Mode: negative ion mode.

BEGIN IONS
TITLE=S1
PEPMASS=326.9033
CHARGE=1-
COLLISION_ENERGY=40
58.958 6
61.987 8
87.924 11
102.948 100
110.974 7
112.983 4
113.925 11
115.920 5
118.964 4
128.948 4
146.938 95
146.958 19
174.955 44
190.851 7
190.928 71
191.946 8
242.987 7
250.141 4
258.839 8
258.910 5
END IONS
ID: Likely inorganic or metal-containing ion. Observed at 11.8 min.

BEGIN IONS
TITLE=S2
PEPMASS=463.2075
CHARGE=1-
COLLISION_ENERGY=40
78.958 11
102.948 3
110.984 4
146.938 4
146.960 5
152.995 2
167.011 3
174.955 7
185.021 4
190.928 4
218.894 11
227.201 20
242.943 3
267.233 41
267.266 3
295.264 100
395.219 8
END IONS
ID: Ion formula probably C19H37NaO9P-. Another ion of the same compound would help confirm this. The spectrum may be mixed. Observed at 11.8 min.

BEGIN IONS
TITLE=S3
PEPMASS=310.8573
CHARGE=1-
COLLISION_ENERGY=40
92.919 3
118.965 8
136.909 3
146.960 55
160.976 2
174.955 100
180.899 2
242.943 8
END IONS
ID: Likely inorganic or metal-containing ion. The spectrum may be mixed. Observed at 11.8 min.

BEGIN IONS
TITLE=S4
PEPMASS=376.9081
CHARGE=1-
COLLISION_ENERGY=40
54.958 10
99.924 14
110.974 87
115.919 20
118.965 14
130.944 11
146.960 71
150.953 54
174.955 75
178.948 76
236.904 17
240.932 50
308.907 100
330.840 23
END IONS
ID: Likely inorganic or metal-containing ion. The spectrum may be mixed. Observed at 11.8 min.

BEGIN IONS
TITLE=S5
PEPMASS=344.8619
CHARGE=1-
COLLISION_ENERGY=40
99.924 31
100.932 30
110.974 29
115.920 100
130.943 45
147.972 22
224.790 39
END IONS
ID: Likely inorganic or metal-containing ion. Observed at 11.8 min.

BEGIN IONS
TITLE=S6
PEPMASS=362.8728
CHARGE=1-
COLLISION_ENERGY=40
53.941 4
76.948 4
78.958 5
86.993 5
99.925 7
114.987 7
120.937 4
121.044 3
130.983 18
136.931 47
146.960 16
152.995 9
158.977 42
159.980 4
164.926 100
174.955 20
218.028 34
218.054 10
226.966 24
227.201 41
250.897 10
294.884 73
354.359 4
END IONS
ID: Likely inorganic or metal-containing ion. Observed at 11.8 min.

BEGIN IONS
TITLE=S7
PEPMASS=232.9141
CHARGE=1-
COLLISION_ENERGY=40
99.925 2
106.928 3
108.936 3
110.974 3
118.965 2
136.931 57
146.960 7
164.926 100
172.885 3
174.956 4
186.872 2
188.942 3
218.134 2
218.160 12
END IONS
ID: Likely inorganic or metal-containing ion. Observed at 11.9 min.

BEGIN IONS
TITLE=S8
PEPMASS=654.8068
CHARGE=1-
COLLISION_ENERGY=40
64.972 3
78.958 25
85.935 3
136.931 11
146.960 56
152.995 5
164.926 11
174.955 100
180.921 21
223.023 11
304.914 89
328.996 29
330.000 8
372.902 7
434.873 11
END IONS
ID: Likely inorganic or metal-containing ion. Observed at 11.8 min.

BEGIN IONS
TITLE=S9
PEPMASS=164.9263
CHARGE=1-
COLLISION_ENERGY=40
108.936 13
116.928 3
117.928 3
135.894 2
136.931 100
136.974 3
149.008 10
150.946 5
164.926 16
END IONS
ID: Likely inorganic or metal-containing ion. Observed at 11.8 min.

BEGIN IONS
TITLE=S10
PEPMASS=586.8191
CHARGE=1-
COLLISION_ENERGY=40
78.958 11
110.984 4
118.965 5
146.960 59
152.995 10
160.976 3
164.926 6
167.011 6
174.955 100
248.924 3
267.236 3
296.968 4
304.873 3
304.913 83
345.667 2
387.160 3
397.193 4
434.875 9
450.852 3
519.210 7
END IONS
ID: Likely inorganic or metal-containing ion. Observed at 11.8 min.

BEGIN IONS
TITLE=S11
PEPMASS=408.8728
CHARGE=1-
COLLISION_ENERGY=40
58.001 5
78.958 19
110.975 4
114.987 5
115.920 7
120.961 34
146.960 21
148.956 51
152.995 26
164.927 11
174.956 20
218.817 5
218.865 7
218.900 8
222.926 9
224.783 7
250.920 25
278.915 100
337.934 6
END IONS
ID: Likely inorganic or metal-containing ion. Observed at 11.8 min.

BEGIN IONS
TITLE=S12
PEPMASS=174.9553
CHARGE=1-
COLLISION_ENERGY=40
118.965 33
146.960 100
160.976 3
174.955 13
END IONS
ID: Likely inorganic or metal-containing ion. This scan alone may not settle the call. Observed at 11.8 min.

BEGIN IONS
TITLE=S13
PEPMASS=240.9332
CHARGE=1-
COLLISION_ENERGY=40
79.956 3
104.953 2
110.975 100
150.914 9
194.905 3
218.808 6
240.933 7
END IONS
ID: Likely inorganic or metal-containing ion. Observed at 11.8 min.

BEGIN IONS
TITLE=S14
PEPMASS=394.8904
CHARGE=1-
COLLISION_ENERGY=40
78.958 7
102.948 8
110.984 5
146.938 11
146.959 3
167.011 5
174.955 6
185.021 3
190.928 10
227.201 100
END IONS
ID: Likely inorganic or metal-containing ion. This scan alone may not settle the call. The spectrum may be mixed. Observed at 11.8 min.

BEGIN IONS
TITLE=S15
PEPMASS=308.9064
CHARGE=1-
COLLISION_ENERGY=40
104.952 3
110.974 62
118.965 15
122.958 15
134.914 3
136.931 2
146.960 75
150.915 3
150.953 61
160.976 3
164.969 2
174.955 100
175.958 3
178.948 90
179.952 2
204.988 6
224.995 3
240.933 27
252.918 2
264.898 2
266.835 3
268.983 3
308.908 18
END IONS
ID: Likely inorganic or metal-containing ion. Observed at 11.9 min.

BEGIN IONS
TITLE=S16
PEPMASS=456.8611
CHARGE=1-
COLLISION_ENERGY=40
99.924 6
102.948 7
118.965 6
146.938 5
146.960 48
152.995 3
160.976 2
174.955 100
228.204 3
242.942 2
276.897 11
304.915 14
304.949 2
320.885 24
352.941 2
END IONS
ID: Likely inorganic or metal-containing ion. Observed at 11.8 min.

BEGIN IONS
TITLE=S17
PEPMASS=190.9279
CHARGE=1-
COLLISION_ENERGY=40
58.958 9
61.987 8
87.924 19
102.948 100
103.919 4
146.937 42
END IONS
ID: Likely inorganic or metal-containing ion. Observed at 11.8 min.

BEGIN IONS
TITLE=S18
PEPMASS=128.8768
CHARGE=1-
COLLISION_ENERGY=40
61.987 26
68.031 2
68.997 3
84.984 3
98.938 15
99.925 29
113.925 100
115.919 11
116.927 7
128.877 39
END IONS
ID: Likely inorganic or metal-containing ion. The spectrum may be mixed. Observed at 11.8 min.

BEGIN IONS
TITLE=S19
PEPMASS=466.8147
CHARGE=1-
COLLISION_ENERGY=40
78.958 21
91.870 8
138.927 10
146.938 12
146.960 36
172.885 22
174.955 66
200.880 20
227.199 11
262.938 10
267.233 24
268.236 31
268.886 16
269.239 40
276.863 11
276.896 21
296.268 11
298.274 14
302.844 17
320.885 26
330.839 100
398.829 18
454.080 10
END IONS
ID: Likely inorganic or metal-containing ion. Observed at 11.8 min.

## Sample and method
Species: Edwardsiella tarda
Acquired on: Agilent 6470A
Material: Bacterial cells
Medium: M9 minimal medium
Strain: ATCC 15947
Treatment: control (no arginine)
Time: 5 h
Sample metadata: sample source: Wild-type
Study: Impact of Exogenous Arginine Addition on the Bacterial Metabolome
